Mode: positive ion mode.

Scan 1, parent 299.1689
strong (>30%): 135.0814 [C9H11O+] 147.0804 [C10H11O+] 147.1181 [C11H15+] 157.1016 [C12H13+] 175.1480 177.1284 [C12H17O+] 217.1600 [C15H21O+]
medium (5-30%): 105.0706 [C8H9+] 107.0851 111.0810 [C7H11O+] 119.0864 [C9H11+] 121.1012 [C9H13+] 133.1020 [C10H13+] 143.0862 [C11H11+] 150.1043 [C10H14O+•] 159.1179 [C12H15+] 161.0972 [C11H13O+] 168.0492 171.1181 [C13H15+] 173.1346 [C13H17+] 199.1497 [C15H19+] 218.1630
Best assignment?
C16H27O3S+; most likely C16H26O3S as [M+H]+. No structure assigned. Observed at 3.4 min.

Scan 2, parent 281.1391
strong (>30%): 179.0717 [C10H11O3+]
medium (5-30%): 105.0695 107.0869 [C8H11+] 119.0858 [C9H11+] 141.0710 [C11H9+] 143.0861 [C11H11+] 147.0472 147.0815 [C10H11O+] 149.0967 [C10H13O+] 151.0408 [C8H7O3+] 157.1020 [C12H13+] 161.0976 [C11H13O+] 165.0555 [C9H9O3+] 171.1178 [C13H15+] 180.0748 185.0992 187.1149 189.0936 203.1067 [C13H15O2+] 207.0995 221.1166 225.1647
Which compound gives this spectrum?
C15H21O5+; most likely C15H20O5 as [M+H]+. No structure assigned. Observed at 4.4 min.

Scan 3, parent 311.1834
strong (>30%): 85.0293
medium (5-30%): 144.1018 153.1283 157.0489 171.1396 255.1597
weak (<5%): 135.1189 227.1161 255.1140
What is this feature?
By mass alone: 171.1396 C10H19O2+, 85.0293 C4H5O2+. Observed at 4.6 min.

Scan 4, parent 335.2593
strong (>30%): 110.0724 156.0786
medium (5-30%): 105.0708 [C8H9+] 107.0844 119.0855 [C9H11+] 131.0857 [C10H11+] 133.1032 135.1180 [C10H15+] 143.0882 145.1007 147.1183 [C11H15+] 161.1352 163.1080 173.1339 [C13H17+] 199.1472 201.1647 [C15H21+] 203.1453 [C14H19O+] 213.1636 215.1821 [C16H23+] 225.1739 281.2259 299.2377 [C21H31O+]
What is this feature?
Ion formula probably C21H35O3+. Class: Steroids and steroid derivatives. Observed at 5.0 min.
Structure candidates for C21H34O3 [M+H]+, most likely first: 0.07 5alpha-pregnan-3alpha,11beta-diol-20-one, CC(=O)C1CCC2C3CCC4CC(O)CCC4(C)C3C(O)CC12C | 0.07 CC(=O)C1CCC2C3CC(O)C4CC(O)CCC4(C)C3CCC12C | 0.04 CC(=O)C1(O)CCC2C3CCC4CC(O)CCC4(C)C3CCC21C | 0.82 not listed

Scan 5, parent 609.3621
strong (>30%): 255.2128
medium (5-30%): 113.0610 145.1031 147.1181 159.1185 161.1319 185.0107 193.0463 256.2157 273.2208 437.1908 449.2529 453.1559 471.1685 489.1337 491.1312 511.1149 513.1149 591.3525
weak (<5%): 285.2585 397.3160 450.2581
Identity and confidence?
Ion formula probably C33H53O10+. This scan alone may not settle the call. Observed at 5.8 min.

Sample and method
Organism or sample type: Homo sapiens
Acquired on: maXis
Study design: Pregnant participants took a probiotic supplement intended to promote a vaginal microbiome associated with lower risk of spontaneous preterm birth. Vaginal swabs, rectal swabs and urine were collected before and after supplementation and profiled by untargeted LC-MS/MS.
Material: urine
Method: C18 RP-UHPLC, positive, Bruker maXis Impact
Clinical group: pregnant
Treatment: after probiotic supplement
Data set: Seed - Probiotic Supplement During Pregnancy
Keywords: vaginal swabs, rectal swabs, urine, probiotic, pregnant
